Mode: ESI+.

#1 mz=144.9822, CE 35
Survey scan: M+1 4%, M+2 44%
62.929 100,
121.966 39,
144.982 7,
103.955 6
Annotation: Reads as inorganic or metal-containing ion. RT 704 s.

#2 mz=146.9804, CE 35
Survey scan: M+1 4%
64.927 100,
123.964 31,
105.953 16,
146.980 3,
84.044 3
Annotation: Reads as inorganic or metal-containing ion. RT 705 s.

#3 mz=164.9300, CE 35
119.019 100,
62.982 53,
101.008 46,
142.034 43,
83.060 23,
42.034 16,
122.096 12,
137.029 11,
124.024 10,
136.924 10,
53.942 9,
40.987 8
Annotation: Not annotated. The spectrum may be mixed. RT 705 s.

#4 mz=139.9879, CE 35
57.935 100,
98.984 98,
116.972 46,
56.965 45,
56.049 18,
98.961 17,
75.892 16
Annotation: Reads as inorganic or metal-containing ion. The spectrum may be mixed. RT 705 s.

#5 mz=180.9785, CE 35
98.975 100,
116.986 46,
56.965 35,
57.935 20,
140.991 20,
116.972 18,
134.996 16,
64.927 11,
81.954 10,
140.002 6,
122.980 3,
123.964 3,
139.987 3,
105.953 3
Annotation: Reads as inorganic or metal-containing ion. The spectrum may be mixed. RT 705 s.

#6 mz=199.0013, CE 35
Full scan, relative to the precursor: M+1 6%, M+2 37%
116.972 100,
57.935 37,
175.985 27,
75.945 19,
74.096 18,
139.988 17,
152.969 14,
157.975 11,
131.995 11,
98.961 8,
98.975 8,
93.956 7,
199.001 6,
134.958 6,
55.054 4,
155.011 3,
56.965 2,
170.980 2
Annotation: Reads as inorganic or metal-containing ion. RT 706 s.

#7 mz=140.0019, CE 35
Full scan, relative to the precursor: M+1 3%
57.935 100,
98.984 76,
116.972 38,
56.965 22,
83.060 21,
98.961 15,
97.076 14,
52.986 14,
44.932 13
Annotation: Reads as inorganic or metal-containing ion. RT 706 s.

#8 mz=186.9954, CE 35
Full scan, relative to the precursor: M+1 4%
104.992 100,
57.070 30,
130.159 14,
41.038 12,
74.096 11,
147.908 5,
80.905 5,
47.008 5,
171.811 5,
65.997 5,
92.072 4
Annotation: Unknown. RT 706 s.

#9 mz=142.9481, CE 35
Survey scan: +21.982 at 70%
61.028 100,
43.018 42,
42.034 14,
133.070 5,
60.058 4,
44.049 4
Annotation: Unknown. RT 706 s.

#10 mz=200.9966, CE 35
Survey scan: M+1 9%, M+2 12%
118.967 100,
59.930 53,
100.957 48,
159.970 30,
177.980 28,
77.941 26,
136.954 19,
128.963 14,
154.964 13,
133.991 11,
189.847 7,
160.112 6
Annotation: Reads as inorganic or metal-containing ion. RT 707 s.

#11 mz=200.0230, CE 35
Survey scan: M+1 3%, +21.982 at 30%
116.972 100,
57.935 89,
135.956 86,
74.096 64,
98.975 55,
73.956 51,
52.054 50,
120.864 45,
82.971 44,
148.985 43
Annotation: Reads as inorganic or metal-containing ion. RT 707 s.

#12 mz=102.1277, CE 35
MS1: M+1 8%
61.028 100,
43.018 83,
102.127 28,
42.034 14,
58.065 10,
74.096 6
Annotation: The ion is C6H16N+. Some main peaks are unassigned, so the spectrum may be mixed. RT 707 s.

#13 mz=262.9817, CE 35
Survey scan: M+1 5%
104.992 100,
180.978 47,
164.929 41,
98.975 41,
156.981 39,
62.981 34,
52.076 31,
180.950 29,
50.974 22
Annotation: Reads as inorganic or metal-containing ion. RT 707 s.

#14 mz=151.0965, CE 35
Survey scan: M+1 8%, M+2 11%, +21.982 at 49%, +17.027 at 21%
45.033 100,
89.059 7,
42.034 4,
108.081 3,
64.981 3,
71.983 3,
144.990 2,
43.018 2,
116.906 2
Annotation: [M+H]+ of C6H14O4; best candidate, uncertain: Triethylene glycol, OCCOCCOCCO. RT 707 s.
Candidates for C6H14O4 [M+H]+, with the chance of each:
Triethylene glycol, OCCOCCOCCO 0.56
other 0.44
Fragment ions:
89.059: C4H9O2+ (loss of C2H6O2)
45.033: C2H5O+

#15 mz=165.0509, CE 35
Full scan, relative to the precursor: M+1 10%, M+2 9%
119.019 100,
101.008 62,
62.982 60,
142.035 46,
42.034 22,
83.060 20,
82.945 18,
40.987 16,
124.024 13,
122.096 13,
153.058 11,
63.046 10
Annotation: Probably not a sample metabolite as such: magnesium adduct ion, MgC6H9N2O2+. RT 707 s.

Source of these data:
Sample origin: Homo sapiens
MS platform: Thermo Orbitrap Fusion Lumos Tribrid
Method: HILIC positive mode
Treatment: untreated control
Health: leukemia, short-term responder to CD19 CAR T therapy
Material: CAR-T cells
Sample metadata: outcome: Short term responders
Study: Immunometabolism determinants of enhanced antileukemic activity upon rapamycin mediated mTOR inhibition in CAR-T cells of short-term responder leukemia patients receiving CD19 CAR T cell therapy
